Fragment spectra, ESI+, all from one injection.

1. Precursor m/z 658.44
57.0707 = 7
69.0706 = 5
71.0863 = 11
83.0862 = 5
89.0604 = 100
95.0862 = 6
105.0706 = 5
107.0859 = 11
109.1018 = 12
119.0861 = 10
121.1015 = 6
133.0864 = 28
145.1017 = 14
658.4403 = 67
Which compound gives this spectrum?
Low-mass fragments fit 145.1017 C11H13+, 119.0861 C9H11+, 109.1018 C8H13+, 107.0859 C8H11+, 95.0862 C7H11+, 89.0604 C4H9O2+, 83.0862 C6H11+, 71.0863 C5H11+, 69.0706 C5H9+, 57.0707 C4H9+. Possible markers: 89.0604 (polyethylene glycol unit). Retention 513 s.

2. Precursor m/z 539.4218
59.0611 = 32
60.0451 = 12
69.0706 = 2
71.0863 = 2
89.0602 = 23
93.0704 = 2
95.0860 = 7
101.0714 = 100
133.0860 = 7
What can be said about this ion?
Low-mass fragments fit 101.0714 C4H9N2O+, 95.0860 C7H11+, 89.0602 C4H9O2+, 60.0451 C2H6NO+, 59.0611 C2H7N2+. Possible markers: 89.0602 (polyethylene glycol unit). Retention 517 s.

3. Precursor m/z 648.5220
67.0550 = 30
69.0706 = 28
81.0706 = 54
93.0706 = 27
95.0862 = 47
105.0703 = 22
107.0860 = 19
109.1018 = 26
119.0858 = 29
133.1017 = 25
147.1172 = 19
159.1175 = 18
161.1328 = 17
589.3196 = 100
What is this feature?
Low-mass fragments fit 161.1328 C12H17+, 159.1175 C12H15+, 147.1172 C11H15+, 119.0858 C9H11+, 109.1018 C8H13+, 107.0860 C8H11+, 105.0703 C8H9+, 95.0862 C7H11+, 93.0706 C7H9+, 81.0706 C6H9+, 69.0706 C5H9+, 67.0550 C5H7+. Retention 517 s.

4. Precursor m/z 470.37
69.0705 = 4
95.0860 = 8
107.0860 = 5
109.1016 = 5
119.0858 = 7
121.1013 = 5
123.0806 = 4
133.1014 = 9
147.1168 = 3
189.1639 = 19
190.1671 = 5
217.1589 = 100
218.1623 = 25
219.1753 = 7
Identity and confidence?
Ion formula probably C31H49O3+. The selected precursor is its M+1 isotope peak. Retention 519 s.

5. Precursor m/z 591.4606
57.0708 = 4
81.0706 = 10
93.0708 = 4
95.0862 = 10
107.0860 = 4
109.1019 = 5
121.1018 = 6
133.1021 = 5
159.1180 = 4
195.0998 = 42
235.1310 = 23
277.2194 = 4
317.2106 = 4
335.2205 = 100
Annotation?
Low-mass fragments fit 109.1019 C8H13+, 95.0862 C7H11+, 81.0706 C6H9+. Retention 519 s.

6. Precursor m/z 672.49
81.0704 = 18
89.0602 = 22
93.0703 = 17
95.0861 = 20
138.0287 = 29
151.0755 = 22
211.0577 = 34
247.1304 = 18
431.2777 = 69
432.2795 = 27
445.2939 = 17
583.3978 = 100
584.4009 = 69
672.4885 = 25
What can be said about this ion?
Low-mass fragments fit 95.0861 C7H11+, 93.0703 C7H9+, 89.0602 C4H9O2+, 81.0704 C6H9+. Possible markers: 89.0602 (polyethylene glycol unit). Retention 522 s.

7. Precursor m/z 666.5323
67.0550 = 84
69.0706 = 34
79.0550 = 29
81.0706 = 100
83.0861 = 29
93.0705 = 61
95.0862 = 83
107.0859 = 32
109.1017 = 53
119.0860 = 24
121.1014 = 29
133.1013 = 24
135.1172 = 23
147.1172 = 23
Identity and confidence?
Low-mass fragments fit 147.1172 C11H15+, 119.0860 C9H11+, 109.1017 C8H13+, 107.0859 C8H11+, 95.0862 C7H11+, 93.0705 C7H9+, 83.0861 C6H11+, 81.0706 C6H9+, 79.0550 C6H7+, 69.0706 C5H9+, 67.0550 C5H7+. Retention 522 s.

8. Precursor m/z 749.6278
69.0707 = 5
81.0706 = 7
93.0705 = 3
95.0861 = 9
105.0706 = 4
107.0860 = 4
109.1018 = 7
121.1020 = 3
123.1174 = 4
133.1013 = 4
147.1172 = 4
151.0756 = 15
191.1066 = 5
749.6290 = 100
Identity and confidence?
Low-mass fragments fit 147.1172 C11H15+, 123.1174 C9H15+, 109.1018 C8H13+, 107.0860 C8H11+, 105.0706 C8H9+, 95.0861 C7H11+, 93.0705 C7H9+, 81.0706 C6H9+, 69.0707 C5H9+. Retention 524 s.

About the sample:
Organism: Euphorbiaceae
Acquired on: Q-Exactive Plus
Study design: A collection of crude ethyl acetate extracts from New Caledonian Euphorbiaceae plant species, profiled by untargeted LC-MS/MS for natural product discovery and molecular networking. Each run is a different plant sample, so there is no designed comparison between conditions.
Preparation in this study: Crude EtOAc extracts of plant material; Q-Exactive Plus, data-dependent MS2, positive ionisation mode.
Material: plant crude extract
Method: Q-Exactive Plus, ddMS2, positive mode
Setting: New Caledonia
Extract: ethyl acetate
Dataset: New Caledonian Euphorbiaceae part1
